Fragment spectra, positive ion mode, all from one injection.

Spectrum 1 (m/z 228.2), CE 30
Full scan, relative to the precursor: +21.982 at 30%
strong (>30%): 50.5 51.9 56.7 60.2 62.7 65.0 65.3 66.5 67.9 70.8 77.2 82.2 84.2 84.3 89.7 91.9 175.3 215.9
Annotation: The ion is C13H26NO2+. This scan alone may not settle the call. Elutes at 20.8 min.

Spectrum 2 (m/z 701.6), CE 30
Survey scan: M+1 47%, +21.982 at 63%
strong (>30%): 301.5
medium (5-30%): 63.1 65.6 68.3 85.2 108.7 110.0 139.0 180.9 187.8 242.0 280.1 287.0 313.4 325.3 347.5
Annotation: Ion formula probably C42H82N2NaO4+. Another ion of the same compound would help confirm this. Elutes at 20.8 min.

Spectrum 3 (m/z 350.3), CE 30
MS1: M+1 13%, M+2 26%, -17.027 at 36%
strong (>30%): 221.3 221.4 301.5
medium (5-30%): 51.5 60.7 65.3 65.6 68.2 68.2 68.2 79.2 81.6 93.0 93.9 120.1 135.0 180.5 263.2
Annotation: The ion is C19H44NO4+. This scan alone may not settle the call. Elutes at 20.9 min.

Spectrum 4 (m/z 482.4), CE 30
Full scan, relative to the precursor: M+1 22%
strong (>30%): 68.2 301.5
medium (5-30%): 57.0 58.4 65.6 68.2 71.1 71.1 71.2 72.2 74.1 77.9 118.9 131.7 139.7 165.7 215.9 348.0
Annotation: Ion formula probably C25H56NO7+. The call may need more than this one scan. Elutes at 20.9 min.

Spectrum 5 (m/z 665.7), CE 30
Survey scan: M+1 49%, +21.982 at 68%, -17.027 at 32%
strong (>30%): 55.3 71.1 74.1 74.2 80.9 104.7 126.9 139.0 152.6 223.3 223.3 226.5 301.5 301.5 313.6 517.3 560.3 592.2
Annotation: Ion formula probably C42H85N2O3+. This scan alone may not settle the call. Elutes at 20.9 min.

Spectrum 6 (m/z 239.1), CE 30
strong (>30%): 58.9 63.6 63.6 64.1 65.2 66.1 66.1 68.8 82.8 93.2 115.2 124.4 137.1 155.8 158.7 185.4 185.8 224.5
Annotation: The ion is C10H23O6+. This scan alone may not settle the call. The spectrum may be mixed. Elutes at 20.9 min.

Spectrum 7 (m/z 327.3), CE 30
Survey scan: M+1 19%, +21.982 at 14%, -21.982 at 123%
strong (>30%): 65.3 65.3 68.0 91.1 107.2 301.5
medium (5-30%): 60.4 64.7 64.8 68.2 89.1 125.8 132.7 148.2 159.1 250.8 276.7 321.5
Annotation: The ion is C17H36NaO4+. Another ion of the same compound would help confirm this. Elutes at 20.9 min.

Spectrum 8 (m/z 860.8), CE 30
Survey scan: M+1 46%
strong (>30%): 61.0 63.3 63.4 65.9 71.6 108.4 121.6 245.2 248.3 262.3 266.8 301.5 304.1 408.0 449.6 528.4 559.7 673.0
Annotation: The ion is C52H103NNaO6+. Another ion of the same compound would help confirm this. Elutes at 20.9 min.

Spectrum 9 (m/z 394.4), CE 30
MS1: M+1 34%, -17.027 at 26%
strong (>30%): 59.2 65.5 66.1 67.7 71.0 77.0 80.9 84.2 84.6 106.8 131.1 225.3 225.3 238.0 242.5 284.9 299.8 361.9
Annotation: The ion is C21H48NO5+. This scan alone may not settle the call. Elutes at 20.9 min.

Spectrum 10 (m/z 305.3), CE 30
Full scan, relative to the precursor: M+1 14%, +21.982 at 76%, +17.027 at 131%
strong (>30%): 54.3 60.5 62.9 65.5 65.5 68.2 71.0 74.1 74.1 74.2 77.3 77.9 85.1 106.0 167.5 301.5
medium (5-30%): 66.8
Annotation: Ion formula probably C17H37O4+. This scan alone may not settle the call. Elutes at 20.9 min.

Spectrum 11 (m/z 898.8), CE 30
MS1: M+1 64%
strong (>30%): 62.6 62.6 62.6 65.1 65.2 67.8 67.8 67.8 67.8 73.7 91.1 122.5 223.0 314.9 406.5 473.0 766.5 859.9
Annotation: The ion is C55H105NNaO6+. Another ion of the same compound would help confirm this. Elutes at 20.9 min.

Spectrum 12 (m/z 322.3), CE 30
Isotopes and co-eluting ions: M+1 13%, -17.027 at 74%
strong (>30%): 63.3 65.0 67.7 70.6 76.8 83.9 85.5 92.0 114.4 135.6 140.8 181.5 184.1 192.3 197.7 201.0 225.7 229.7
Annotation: The ion is C17H40NO4+. This scan alone may not settle the call. Elutes at 20.9 min.

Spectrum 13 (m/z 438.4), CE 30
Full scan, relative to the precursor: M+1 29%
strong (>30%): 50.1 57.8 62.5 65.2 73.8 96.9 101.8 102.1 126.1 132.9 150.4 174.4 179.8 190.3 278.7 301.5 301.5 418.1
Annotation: The ion is C23H52NO6+. This scan alone may not settle the call. Elutes at 20.9 min.

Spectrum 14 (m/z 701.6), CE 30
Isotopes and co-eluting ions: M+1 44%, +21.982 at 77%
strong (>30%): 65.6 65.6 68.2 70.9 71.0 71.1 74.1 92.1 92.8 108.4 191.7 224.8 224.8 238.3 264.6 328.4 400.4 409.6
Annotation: Ion formula probably C42H82N2NaO4+. Another ion of the same compound would help confirm this. Elutes at 20.9 min.

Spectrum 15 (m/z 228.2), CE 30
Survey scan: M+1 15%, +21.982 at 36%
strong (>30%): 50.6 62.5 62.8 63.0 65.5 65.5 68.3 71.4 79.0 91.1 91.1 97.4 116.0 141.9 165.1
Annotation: The ion is C13H26NO2+. This scan alone may not settle the call. Elutes at 20.9 min.

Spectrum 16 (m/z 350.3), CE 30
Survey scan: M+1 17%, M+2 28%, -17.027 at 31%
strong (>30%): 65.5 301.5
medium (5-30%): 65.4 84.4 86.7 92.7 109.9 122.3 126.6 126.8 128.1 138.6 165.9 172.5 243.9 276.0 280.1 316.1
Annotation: The ion is C19H44NO4+. This scan alone may not settle the call. Elutes at 21.0 min.

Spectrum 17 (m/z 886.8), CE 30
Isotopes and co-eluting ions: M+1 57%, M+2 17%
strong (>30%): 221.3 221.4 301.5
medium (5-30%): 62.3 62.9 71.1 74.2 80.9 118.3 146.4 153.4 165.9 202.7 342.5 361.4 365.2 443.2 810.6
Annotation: The ion is C54H105NNaO6+. Another ion of the same compound would help confirm this. Elutes at 21.0 min.

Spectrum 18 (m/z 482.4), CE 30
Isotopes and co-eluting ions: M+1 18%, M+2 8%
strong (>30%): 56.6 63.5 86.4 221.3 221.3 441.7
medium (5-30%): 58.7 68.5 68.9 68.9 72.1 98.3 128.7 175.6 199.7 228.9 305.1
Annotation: The ion is C25H56NO7+. This scan alone may not settle the call. Elutes at 21.0 min.

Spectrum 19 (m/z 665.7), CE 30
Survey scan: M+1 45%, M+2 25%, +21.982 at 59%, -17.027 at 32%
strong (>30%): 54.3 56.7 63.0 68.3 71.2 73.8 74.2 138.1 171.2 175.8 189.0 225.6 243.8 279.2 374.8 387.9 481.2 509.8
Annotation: Ion formula probably C42H85N2O3+. This scan alone may not settle the call. Elutes at 21.0 min.

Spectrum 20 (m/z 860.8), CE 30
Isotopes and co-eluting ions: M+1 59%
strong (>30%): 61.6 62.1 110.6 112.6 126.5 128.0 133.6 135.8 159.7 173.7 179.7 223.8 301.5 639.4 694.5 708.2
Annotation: The ion is C52H103NNaO6+. Another ion of the same compound would help confirm this. Elutes at 21.0 min.

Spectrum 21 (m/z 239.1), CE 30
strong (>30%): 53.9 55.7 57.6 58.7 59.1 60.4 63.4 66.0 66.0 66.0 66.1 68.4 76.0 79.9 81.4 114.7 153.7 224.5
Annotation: The ion is C10H23O6+. This scan alone may not settle the call. The spectrum may be mixed. Elutes at 21.0 min.

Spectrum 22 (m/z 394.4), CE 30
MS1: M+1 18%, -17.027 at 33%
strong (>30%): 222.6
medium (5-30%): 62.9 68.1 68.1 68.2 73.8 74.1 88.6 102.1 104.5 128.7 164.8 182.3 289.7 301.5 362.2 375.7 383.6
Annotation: The ion is C21H48NO5+. This scan alone may not settle the call. Elutes at 21.0 min.

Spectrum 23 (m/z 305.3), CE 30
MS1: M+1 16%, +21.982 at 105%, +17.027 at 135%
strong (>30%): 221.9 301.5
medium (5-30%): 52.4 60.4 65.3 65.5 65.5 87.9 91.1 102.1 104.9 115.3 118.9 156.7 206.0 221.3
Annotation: Ion formula probably C17H37O4+. This scan alone may not settle the call. Elutes at 21.0 min.

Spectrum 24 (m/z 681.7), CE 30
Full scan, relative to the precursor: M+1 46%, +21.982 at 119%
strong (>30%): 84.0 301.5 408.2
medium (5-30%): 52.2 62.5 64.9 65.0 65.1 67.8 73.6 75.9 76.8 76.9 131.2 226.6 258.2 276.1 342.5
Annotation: The ion is C42H85N2O4+. This scan alone may not settle the call. Elutes at 21.0 min.

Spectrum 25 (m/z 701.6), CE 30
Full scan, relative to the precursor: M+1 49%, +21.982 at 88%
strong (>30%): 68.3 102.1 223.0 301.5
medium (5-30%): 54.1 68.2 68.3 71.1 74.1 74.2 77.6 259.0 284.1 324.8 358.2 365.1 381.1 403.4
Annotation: The ion is C42H82N2NaO4+. Another ion of the same compound would help confirm this. Elutes at 21.0 min.

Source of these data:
Instrument: Thermo Q Exactive HF-X Orbitrap
This injection: method: reversed phase C30, polarity switching; run type: pooled QC; material: Blood (plasma); chromatography: Reversed phase; Thermo Accucore C30 (150 x 2.1 mm, 2.6 µm); sample source: Plasma VLDL Fraction
Dataset: Lipidomics characterization from plasma VLDL fractions isolated from human PNPLA3 wild type and human PNPLA3(I148M) knock in mice.
Accession: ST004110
